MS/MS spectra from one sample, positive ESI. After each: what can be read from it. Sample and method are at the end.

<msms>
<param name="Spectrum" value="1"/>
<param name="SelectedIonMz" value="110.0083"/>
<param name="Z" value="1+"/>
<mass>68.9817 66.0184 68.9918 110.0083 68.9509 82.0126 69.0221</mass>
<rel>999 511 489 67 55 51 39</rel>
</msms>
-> Tentative composition CH4NO5+. Some main peaks are unassigned, so the spectrum may be mixed. tR 81 s.

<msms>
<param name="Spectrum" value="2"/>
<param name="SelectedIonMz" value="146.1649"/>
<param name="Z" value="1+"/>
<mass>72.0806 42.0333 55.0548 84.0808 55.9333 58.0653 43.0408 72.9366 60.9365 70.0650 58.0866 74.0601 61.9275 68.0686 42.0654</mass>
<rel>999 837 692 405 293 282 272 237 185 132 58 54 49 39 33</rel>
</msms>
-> [M+H]+ of C7H19N3, probably spermidine, NCCCCNCCCN. Likely class: Organonitrogen compounds. tR 77 s.
Candidates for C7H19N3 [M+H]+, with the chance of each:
0.89 spermidine, NCCCCNCCCN
0.11 not listed
Annotated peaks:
72.0806 C4H10N+ (piece *CCCCN)
70.0650 C4H8N+ loss of C3H12N2
58.0653 C3H8N+ loss of C4H12N2
55.0548 C4H7+ loss of C3H13N3
42.0333 C2H4N+ loss of C5H16N2

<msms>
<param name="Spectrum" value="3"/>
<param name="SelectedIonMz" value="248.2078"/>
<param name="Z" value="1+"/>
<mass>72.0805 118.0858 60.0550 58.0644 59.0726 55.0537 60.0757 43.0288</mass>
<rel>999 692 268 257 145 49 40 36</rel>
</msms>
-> Fragments with one fitting formula: 72.0805 C4H10N+, 58.0644 C3H8N+. tR 85 s.

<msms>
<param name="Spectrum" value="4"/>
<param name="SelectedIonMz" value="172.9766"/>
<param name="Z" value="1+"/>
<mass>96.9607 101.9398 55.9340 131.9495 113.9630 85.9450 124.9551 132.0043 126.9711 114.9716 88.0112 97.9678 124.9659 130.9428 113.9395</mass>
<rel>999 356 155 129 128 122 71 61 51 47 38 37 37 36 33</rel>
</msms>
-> Reads as inorganic or metal-containing ion. tR 80 s.

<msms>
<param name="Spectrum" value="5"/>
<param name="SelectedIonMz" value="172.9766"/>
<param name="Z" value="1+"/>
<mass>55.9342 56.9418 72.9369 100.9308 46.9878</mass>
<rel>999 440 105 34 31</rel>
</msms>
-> Reads as inorganic or metal-containing ion. tR 80 s.

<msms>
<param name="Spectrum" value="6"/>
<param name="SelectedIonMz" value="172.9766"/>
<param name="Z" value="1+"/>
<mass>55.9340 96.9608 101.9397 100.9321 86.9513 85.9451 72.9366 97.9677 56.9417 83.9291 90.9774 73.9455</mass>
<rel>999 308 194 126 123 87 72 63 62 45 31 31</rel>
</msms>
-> Reads as inorganic or metal-containing ion. tR 76 s.

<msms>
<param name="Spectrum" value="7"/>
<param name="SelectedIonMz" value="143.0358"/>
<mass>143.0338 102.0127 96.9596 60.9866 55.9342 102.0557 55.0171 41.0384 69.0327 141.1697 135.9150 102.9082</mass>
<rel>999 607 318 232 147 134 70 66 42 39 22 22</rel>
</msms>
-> Fragments with one fitting formula: 41.0384 C3H5+. tR 77 s.

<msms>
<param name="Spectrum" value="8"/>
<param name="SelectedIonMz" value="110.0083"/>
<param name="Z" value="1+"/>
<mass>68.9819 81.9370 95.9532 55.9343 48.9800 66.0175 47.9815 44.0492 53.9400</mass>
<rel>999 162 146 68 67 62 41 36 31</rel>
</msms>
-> Reads as inorganic or metal-containing ion. tR 81 s.

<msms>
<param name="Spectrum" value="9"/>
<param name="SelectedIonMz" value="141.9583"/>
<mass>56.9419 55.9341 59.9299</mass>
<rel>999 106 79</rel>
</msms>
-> Reads as inorganic or metal-containing ion. tR 78 s.

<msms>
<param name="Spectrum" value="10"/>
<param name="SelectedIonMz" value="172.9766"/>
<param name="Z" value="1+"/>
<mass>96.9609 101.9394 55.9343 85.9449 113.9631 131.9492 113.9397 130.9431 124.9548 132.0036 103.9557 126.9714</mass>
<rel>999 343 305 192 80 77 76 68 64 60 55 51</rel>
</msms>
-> Reads as inorganic or metal-containing ion. tR 79 s.

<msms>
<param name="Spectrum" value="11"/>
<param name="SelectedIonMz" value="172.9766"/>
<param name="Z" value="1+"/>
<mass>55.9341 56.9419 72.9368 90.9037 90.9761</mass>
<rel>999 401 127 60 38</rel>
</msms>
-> Reads as inorganic or metal-containing ion. tR 76 s.

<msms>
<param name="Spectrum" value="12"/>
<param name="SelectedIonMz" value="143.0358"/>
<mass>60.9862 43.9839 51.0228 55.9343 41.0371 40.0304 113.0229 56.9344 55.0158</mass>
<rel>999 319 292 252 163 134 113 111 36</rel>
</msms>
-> Fragments with one fitting formula: 51.0228 C4H3+. tR 77 s.

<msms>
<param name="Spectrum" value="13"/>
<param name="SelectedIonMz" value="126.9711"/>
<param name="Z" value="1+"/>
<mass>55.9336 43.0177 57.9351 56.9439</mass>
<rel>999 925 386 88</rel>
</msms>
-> Reads as inorganic or metal-containing ion. tR 78 s.

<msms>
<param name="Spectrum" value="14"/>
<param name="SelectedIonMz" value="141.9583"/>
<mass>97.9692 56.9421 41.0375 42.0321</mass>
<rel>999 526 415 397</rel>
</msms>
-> Reads as inorganic or metal-containing ion. A better scan would help confirm this. tR 78 s.

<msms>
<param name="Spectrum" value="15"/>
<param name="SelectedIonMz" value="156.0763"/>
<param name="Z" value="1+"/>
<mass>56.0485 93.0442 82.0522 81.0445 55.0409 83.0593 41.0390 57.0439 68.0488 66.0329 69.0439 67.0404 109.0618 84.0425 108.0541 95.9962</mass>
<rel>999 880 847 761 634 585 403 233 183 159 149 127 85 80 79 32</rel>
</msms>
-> [M+H]+ of C6H9N3O2; best candidate, uncertain: histidine, NC(Cc1c[nH]cn1)C(=O)O. Likely class: Carboxylic acids and derivatives. tR 86 s.
Candidates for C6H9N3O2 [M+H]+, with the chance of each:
0.60 histidine, NC(Cc1c[nH]cn1)C(=O)O
0.12 [2-amino-2-(1H-imidazol-5-yl)ethyl] formate, NC(COC=O)c1cnc[nH]1
0.03 2-amino-2-(3-amino-1H-pyrrol-2-yl)acetic acid, Nc1cc[nH]c1C(N)C(=O)O
0.03 NC(Cc1cn2n1C2)C(=O)O
0.22 not listed
Annotated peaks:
93.0442 C5H5N2+ loss of CH5NO2
83.0593 C4H7N2+ loss of C2H3NO2
81.0445 C4H5N2+ loss of C2H5NO2
69.0439 C3H5N2+ loss of C3H5NO2
68.0488 C4H6N+ loss of C2H4N2O2
66.0329 C4H4N+ loss of C2H6N2O2
57.0439 C2H5N2+ loss of C4H5NO2
56.0485 C3H6N+ loss of C3H4N2O2
41.0390 C3H5+ loss of C3H5N3O2

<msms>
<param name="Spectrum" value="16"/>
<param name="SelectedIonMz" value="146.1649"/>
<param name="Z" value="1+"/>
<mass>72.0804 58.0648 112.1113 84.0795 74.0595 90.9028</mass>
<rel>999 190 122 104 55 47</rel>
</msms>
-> [M+H]+ of C7H19N3, probably spermidine, NCCCCNCCCN. tR 80 s.
Candidates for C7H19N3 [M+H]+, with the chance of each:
0.89 spermidine, NCCCCNCCCN
0.11 not listed
Annotated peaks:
72.0804 C4H10N+ (piece *CCCCN)
58.0648 C3H8N+ loss of C4H12N2

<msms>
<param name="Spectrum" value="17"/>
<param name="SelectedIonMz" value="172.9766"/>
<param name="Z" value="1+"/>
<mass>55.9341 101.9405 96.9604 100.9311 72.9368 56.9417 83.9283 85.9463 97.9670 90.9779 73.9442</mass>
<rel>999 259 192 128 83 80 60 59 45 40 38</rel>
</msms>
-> Reads as inorganic or metal-containing ion. tR 79 s.

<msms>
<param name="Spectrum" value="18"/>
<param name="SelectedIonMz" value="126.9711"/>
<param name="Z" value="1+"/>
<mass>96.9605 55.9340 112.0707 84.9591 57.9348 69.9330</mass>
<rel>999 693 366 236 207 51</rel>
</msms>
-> Reads as inorganic or metal-containing ion. tR 77 s.

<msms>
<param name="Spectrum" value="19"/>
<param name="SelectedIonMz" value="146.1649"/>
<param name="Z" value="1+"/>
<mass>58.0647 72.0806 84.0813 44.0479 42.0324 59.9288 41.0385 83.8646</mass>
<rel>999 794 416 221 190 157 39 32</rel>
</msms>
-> [M+H]+ of C7H19N3, probably spermidine, NCCCCNCCCN. Likely class: Organonitrogen compounds. A better scan would help confirm this. tR 80 s.
Candidates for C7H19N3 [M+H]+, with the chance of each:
0.83 spermidine, NCCCCNCCCN
0.17 not listed
Annotated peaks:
72.0806 C4H10N+ (piece *CCCCN)
58.0647 C3H8N+ loss of C4H12N2

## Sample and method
Organism: Aspergillus section Flavi
Instrument: Agilent Quadrupole Time-of-Flight LC/MS
Medium: Czapek yeast agar (CYA)
Material: agar culture plugs
Time: 7 days
Extract: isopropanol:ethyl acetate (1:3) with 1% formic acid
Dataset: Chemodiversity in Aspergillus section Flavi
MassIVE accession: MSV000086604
